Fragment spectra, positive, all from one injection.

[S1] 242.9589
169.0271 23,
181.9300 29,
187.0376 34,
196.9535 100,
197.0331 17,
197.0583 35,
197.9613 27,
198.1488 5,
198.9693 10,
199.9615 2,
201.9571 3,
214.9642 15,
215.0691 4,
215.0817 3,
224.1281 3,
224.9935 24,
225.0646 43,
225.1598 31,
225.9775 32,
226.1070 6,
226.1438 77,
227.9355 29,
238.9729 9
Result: Reads as metal adduct ion. Retention time: 84.0 min.

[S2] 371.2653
227.1755 3,
244.2020 11 C12H26N3O2+,
336.2281 7 C18H30N3O3+ loss of H2O + NH3,
337.2122 26,
352.9084 2,
353.2550 6 C18H33N4O3+ loss of H2O,
354.2386 100 C18H32N3O4+ loss of NH3
Result: Tentatively N'-[6-[(6-amino-6-oxohexanoyl)amino]hexyl]hexanediamide, NC(=O)CCCCC(=O)NCCCCCCNC(=O)CCCCC(N)=O or a related isomer (C18H34N4O4, [M+H]+). Retention time: 83.8 min.
Structure candidates for C18H34N4O4 [M+H]+, most likely first: N'-[6-[(6-amino-6-oxohexanoyl)amino]hexyl]hexanediamide, NC(=O)CCCCC(=O)NCCCCCCNC(=O)CCCCC(N)=O (0.39) | not listed (0.61)

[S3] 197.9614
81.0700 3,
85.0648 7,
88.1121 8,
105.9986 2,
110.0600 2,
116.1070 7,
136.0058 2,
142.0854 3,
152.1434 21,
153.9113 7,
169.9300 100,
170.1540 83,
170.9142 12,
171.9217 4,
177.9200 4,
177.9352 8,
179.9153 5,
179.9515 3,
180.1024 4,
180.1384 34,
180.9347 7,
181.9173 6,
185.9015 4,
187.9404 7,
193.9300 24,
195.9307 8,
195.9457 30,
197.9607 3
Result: Neutral losses: C2H4 to 169.9300. No confident formula. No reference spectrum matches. Retention time: 84.1 min.

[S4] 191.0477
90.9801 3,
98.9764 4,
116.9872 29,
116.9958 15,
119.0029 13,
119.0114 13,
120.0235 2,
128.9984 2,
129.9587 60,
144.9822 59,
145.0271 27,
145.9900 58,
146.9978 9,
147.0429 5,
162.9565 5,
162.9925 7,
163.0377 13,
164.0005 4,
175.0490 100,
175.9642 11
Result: Reads as metal adduct ion. Retention time: 83.6 min.

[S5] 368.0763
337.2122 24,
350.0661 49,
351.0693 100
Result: Neutral losses: H2O to 350.0661. Candidate ion formulas, none certain: C14H19KNO8+ (score 0.09, explains 68%). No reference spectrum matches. Retention time: 83.5 min.

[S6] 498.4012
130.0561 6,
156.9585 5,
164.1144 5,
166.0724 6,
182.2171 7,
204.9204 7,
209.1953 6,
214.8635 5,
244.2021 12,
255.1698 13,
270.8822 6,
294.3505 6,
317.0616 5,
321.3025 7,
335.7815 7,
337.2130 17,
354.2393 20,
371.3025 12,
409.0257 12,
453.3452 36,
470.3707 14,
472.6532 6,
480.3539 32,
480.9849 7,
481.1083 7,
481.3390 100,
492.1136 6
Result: Neutral losses: C2H4 to 470.3707, C2H7N to 453.3452. No confident formula. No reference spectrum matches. Retention time: 82.7 min.

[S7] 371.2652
227.1755 3,
244.2021 11 C12H26N3O2+,
336.2282 7 C18H30N3O3+ loss of H2O + NH3,
337.2123 26,
353.2550 6 C18H33N4O3+ loss of H2O,
354.2387 100 C18H32N3O4+ loss of NH3
Result: Tentatively N'-[6-[(6-amino-6-oxohexanoyl)amino]hexyl]hexanediamide, NC(=O)CCCCC(=O)NCCCCCCNC(=O)CCCCC(N)=O or a related isomer (C18H34N4O4, [M+H]+). Retention time: 82.6 min.
Structure candidates for C18H34N4O4 [M+H]+, most likely first: N'-[6-[(6-amino-6-oxohexanoyl)amino]hexyl]hexanediamide, NC(=O)CCCCC(=O)NCCCCCCNC(=O)CCCCC(N)=O (0.39) | not listed (0.61)

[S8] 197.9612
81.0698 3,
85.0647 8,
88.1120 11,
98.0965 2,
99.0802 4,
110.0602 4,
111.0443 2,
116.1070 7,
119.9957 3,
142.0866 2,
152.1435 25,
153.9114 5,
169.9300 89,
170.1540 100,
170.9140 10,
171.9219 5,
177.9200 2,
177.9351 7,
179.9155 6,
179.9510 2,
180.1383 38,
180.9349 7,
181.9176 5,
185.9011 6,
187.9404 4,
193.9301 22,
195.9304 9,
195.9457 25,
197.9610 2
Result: Neutral losses: C2H4 to 169.9300. No confident formula. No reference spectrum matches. Retention time: 83.5 min.

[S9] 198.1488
81.0697 3,
85.0648 8 C5H9O+,
88.1120 9 C5H14N+,
99.0803 3,
110.0600 2,
116.1070 7 C6H14NO+ loss of C5H6O,
152.1435 19 C10H18N+ loss of CH2O2,
169.9300 62,
170.1540 100 C10H20NO+ loss of CO,
170.9141 8,
177.9201 3,
177.9351 6,
179.9151 5,
180.1384 35 C11H18NO+ loss of H2O,
180.9346 5,
181.9180 2,
187.9402 2,
193.9300 15,
195.9304 13,
195.9457 22,
198.1488 12 precursor
Result: Best ion formula, uncertain: C11H20NO2+. This spectrum alone may not be enough to confirm it. Retention time: 82.8 min.

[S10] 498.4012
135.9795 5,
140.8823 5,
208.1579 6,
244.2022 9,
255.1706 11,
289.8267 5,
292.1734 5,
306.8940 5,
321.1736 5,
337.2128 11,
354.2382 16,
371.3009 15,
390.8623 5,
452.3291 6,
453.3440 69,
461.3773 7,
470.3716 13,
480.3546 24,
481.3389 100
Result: Neutral losses: C2H4 to 470.3716, C2H7N to 453.3440. No confident formula. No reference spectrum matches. Retention time: 82.1 min.

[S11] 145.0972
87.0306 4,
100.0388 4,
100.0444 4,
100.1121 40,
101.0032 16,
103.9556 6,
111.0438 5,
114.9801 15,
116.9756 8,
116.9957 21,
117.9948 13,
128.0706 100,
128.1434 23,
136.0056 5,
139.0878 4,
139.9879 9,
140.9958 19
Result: C6H13N2O2+; most likely C6H12N2O2 as [M+H]+. No structure assigned. Some main peaks are unassigned, so the spectrum may be mixed. Retention time: 83.4 min.

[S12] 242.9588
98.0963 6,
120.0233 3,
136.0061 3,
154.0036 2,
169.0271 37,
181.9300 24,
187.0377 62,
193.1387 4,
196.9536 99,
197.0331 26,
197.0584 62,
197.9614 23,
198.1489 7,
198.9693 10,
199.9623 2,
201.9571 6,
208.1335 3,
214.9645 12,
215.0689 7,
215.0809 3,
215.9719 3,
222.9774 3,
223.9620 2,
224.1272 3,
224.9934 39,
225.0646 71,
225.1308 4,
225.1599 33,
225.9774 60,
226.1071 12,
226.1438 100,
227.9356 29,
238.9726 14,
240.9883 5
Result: Reads as iron adduct ion (FeC4H10NO5Cl+). Retention time: 83.4 min.

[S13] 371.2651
227.1753 3,
244.2021 11 C12H26N3O2+,
336.2282 7 C18H30N3O3+ loss of H2O + NH3,
337.2122 25,
352.9082 3,
353.2549 6 C18H33N4O3+ loss of H2O,
354.2386 100 C18H32N3O4+ loss of NH3
Result: Tentatively N'-[6-[(6-amino-6-oxohexanoyl)amino]hexyl]hexanediamide, NC(=O)CCCCC(=O)NCCCCCCNC(=O)CCCCC(N)=O or a related isomer (C18H34N4O4, [M+H]+). Retention time: 85.0 min.
Structure candidates for C18H34N4O4 [M+H]+, most likely first: N'-[6-[(6-amino-6-oxohexanoyl)amino]hexyl]hexanediamide, NC(=O)CCCCC(=O)NCCCCCCNC(=O)CCCCC(N)=O (0.39) | not listed (0.61)

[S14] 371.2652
227.1755 3,
244.2021 11 C12H26N3O2+,
336.2281 7 C18H30N3O3+ loss of H2O + NH3,
337.2122 25,
352.9084 3,
353.2550 6 C18H33N4O3+ loss of H2O,
354.2386 100 C18H32N3O4+ loss of NH3
Result: Tentatively N'-[6-[(6-amino-6-oxohexanoyl)amino]hexyl]hexanediamide, NC(=O)CCCCC(=O)NCCCCCCNC(=O)CCCCC(N)=O or a related isomer (C18H34N4O4, [M+H]+). Retention time: 84.4 min.
Structure candidates for C18H34N4O4 [M+H]+, most likely first: N'-[6-[(6-amino-6-oxohexanoyl)amino]hexyl]hexanediamide, NC(=O)CCCCC(=O)NCCCCCCNC(=O)CCCCC(N)=O (0.39) | not listed (0.61)

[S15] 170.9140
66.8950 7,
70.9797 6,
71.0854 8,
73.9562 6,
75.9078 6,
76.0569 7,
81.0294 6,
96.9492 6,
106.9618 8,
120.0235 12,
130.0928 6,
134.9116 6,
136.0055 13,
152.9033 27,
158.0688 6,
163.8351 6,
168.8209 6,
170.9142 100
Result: Best ion formula, uncertain: C2H3Cl3NaO+. Retention time: 83.9 min.

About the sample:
Source given for the study: environmental samples
Mass spectrometer: LTQ Orbitrap Velos Pro
Study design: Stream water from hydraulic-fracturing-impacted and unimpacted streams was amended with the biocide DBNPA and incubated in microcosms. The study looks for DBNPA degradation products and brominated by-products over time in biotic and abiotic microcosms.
This injection: setting: Alex Branch stream; time: day 0; treatment: DBNPA biocide; material: stream water; microcosm type: abiotic; health: hydraulic fracturing impacted
Title: The impacts of the biocide 2-2-dibromo-3-nitrilopropionamide on microbial community structure and degradation potential in streams impacted by hydraulic fracturing activity
